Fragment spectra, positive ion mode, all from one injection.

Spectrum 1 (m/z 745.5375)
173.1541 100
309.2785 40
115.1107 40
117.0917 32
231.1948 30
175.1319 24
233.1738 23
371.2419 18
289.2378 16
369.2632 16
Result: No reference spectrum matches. No formula scored well. Small ions: 173.1541 C10H21O2+, 117.0917 C6H13O2+. Observed at 9.3 min.

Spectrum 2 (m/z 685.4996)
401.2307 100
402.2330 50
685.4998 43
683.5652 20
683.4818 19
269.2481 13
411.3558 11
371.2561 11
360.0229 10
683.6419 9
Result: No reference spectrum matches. No formula scored well. Observed at 9.4 min.

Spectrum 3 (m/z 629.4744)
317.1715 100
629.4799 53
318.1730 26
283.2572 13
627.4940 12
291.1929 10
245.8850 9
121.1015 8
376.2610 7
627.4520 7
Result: Tentative composition C37H66NaO6+. Another ion of the same compound would help confirm this. Estimated probability 0.52. Observed at 9.5 min.
Peak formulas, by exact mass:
m/z 629.4799 precursor
m/z 317.1715 C17H26NaO4+
m/z 291.1929 C16H28NaO3+
m/z 121.1015 C9H13+

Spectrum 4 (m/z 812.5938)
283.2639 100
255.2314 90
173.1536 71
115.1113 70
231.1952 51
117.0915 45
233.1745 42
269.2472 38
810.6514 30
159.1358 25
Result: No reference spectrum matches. No formula scored well. Small ions: 117.0915 C6H13O2+. Observed at 9.6 min.

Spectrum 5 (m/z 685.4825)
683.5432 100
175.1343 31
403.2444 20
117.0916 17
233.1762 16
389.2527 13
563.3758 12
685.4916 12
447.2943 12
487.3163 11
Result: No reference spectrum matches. No formula scored well. Small ions: 117.0916 C6H13O2+. Observed at 9.7 min.

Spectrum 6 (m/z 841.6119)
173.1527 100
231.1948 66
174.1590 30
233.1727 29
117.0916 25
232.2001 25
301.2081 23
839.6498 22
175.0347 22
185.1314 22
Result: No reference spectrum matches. No formula scored well. Small ions: 117.0916 C6H13O2+. Observed at 9.7 min.

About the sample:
Organism or sample type: Homo sapiens
Mass spectrometer: maXis
Study design: Skin swab metabolomics from transplant recipients on immunosuppressant therapy. Swabs were taken from face, hand and axilla at two visits (clinic ). The design supports comparing body sites within the same subjects.
Preparation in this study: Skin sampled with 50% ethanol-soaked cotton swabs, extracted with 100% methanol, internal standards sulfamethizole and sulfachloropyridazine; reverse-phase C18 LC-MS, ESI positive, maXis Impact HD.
Side: Right
Extract: methanol 100%
Time: lab visit
Clinical group: transplant recipients, chronic illness
Treatment: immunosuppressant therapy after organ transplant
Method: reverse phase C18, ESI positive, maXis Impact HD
Material: hand skin swab
Project: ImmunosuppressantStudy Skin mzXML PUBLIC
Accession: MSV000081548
